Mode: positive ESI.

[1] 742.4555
strong (>30%): 657.3780 [C41H53O7+] 671.3938 [C42H55O7+] 689.4067 [C42H57O8+]
medium (5-30%): 137.1340 [C10H17+] 533.2509 611.3702 [C32H53NO10+•] 625.3577 [C40H49O6+] 629.3848 [C40H53O6+] 639.3670 [C41H51O6+] 643.3900 658.3805 672.3972 690.4078
weak (<5%): 109.1008 [C8H13+] 597.3524 640.3750 661.4124 [C41H57O7+]
Annotation: [M+NH4]+ of C42H60O10; best candidate, uncertain: Alterbrassinoid D, COCC1(O)CCC2C1=CC1(CC3C(=O)C(C(C)C)=C4CC(O)C(C)C5CCC(O)(COC)C5=CC43C)C(=O)OC(=O)C(C(C)C)=C1CC(O)C2C. Confidence 0.51. It comes off at 9.0 min.
Structure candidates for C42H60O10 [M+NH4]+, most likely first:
Alterbrassinoid D, COCC1(O)CCC2C1=CC1(CC3C(=O)C(C(C)C)=C4CC(O)C(C)C5CCC(O)(COC)C5=CC43C)C(=O)OC(=O)C(C(C)C)=C1CC(O)C2C: 0.51
something else: 0.49

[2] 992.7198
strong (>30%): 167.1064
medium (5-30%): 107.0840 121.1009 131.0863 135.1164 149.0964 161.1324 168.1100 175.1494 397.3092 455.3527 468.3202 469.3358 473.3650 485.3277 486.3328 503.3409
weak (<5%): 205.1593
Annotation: Low-mass fragments fit 131.0863 C10H11+. No formula scored well. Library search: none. It comes off at 9.0 min.

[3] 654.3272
strong (>30%): 217.1228 [C14H17O2+] 325.1427 [C20H21O4+] 343.1532 [C20H23O5+] 403.1741 [C22H27O7+]
medium (5-30%): 255.1024 [C16H15O3+] 297.1467 307.1332 [C20H19O3+] 326.1486 344.1552 404.1745 [C21H26NO7+]
weak (<5%): 235.1325 [C14H19O3+] 367.1538 [C22H23O5+] 385.1589
Annotation: Best ion formula, uncertain: C36H48NO10+. A better scan would help confirm this. Confidence 0.68. It comes off at 8.8 min.

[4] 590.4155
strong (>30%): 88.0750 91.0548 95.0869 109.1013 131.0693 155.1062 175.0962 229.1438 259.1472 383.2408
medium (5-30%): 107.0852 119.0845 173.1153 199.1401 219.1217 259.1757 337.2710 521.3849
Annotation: Low-mass fragments fit 109.1013 C8H13+, 107.0852 C8H11+, 95.0869 C7H11+, 91.0548 C7H7+, 88.0750 C4H10NO+. Commonly read as 91.0548 (benzyl or tropylium), though other structures fit. No formula scored well. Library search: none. It comes off at 8.9 min.

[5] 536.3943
strong (>30%): 121.1009 165.1272 [C11H17O+] 221.1162 239.1286 [C13H19O4+] 253.1417 319.2271 [C20H31O3+] 487.3432 [C30H47O5+]
medium (5-30%): 95.0860 [C7H11+] 97.1018 [C7H13+] 99.0429 123.1161 183.1375 [C11H19O2+] 273.2201 291.2316 [C19H31O2+] 469.3279 473.3666 [C30H49O4+] 500.3510 [C31H48O5+•] 501.3507
Annotation: Best ion formula, uncertain: C31H54NO6+. A better scan would help confirm this. Confidence 0.74. It comes off at 8.8 min.
Structure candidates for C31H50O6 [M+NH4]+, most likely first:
CC(=O)OC1CC2(C)C(CC(O)C3C4(C)CCC(O)C(C)C4CCC32C)C1C(CCC=C(C)C)C(=O)O: 0.12
COC(=O)C12CCC(C)C(C)(O)C1C1=CCC3C4(C)CC(O)C(O)C(C)(CO)C4CCC3(C)C1(C)CC2: 0.03
something else: 0.85

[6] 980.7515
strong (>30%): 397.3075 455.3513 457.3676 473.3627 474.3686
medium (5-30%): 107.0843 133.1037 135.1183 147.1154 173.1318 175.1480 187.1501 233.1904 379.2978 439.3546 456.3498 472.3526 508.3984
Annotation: No formula scored well. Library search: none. It comes off at 9.0 min.

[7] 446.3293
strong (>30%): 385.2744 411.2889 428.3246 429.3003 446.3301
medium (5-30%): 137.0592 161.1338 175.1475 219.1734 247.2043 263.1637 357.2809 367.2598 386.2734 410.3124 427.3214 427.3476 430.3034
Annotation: Best ion formula, uncertain: C27H44NO4+. It comes off at 8.9 min.

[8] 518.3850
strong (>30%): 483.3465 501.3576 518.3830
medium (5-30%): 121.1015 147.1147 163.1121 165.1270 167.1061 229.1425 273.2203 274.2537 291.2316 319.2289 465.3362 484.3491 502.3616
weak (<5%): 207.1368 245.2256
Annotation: Precursor loses NH3 to 501.3576, H2O + NH3 to 483.3465. Ranked ion formulas (unconfirmed): C29H53NNaO5+, score 0.10. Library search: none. It comes off at 8.9 min.

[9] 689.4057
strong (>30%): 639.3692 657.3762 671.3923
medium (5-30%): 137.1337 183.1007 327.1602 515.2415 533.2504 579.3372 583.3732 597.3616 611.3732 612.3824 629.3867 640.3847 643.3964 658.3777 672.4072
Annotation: Precursor loses C2H4O2 to 629.3867. Low-mass fragments fit 137.1337 C10H17+. No formula scored well. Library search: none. It comes off at 9.1 min.

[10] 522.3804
strong (>30%): 245.2265 [C18H29+] 291.2318 [C19H31O2+]
medium (5-30%): 107.0849 [C8H11+] 161.1320 175.1479 219.2096 263.2363 [C18H31O+] 292.2350 522.3789 [C30H52NO6+ (precursor)]
weak (<5%): 123.1157 149.1329 189.1637 [C14H21+]
Annotation: Best ion formula, uncertain: C30H52NO6+. A better scan would help confirm this. Confidence 0.73. It comes off at 8.9 min.

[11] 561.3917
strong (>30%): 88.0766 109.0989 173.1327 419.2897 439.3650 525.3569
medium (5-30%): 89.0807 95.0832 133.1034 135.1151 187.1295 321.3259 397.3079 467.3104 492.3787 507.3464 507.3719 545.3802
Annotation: Low-mass fragments fit 173.1327 C13H17+, 88.0766 C4H10NO+. No formula scored well. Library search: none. It comes off at 8.8 min.

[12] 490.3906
strong (>30%): 379.2982 397.3095 [C27H41O2+] 421.3463 439.3566 455.3521 [C30H47O3+] 473.3609
medium (5-30%): 109.1014 [C8H13+] 121.1011 161.1328 175.1476 187.1483 [C14H19+] 329.2470 [C22H33O2+] 339.2665 398.3151 437.3412 [C30H45O2+] 440.3599 456.3540 490.3885 [C30H52NO4+ (precursor)]
Annotation: Best ion formula, uncertain: C30H52NO4+. Confidence 0.75. It comes off at 8.9 min.

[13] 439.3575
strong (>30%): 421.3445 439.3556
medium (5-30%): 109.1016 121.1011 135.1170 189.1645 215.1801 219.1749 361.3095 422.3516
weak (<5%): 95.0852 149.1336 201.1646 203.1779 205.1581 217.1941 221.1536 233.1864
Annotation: The ion is C30H47O2+. It comes off at 8.9 min.

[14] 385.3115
strong (>30%): 159.1160 177.1274 [C12H17O+] 203.1792 [C15H23+] 207.1758 [C14H23O+] 367.2979 385.3087 [C26H41O2+ (precursor)]
medium (5-30%): 107.0856 [C8H11+] 119.0861 [C9H11+] 121.1006 135.1174 147.1174 161.1326 187.1505 189.1635 [C14H21+] 191.1796 [C14H23+] 201.1615 221.1896 [C15H25O+] 349.2890 [C26H37+]
Annotation: The ion is C26H41O2+. Confidence 1.00. It comes off at 9.0 min.

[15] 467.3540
strong (>30%): 163.1117 [C11H15O+] 467.3513 [C31H47O3+ (precursor)]
medium (5-30%): 109.1011 [C8H13+] 119.0851 [C9H11+] 121.1012 135.1167 137.1324 [C10H17+] 147.1172 161.1319 165.1274 [C11H17O+] 177.1256 287.2357 341.2470 [C23H33O2+] 359.2541 449.3404 [C31H45O2+]
weak (<5%): 145.1010 [C11H13+] 187.1487 [C14H19+] 305.2473 [C20H33O2+]
Annotation: Best ion formula, uncertain: C31H47O3+. Confidence 0.81. It comes off at 9.1 min.
Structure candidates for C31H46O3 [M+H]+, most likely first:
COC(=O)C1(C)CCC2(C)CCC3(C)C(=CC(=O)C4C5(C)CCC(=C(C)C)C5CCC43C)C2C1: 0.07
COC(=O)C1(C)CCC2(C)CCC3(C)C(=CC(=O)C4C5(C)CCC(C(C)C)=C5CCC43C)C2C1: 0.04
something else: 0.89

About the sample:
Source given for the study: eudicotyledons
Acquired on: Maxis II q-TOF
Preparation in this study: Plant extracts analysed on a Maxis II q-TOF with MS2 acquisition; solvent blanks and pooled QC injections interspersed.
Title: Various plant parts
Tags: Euphorbia, LC-MS
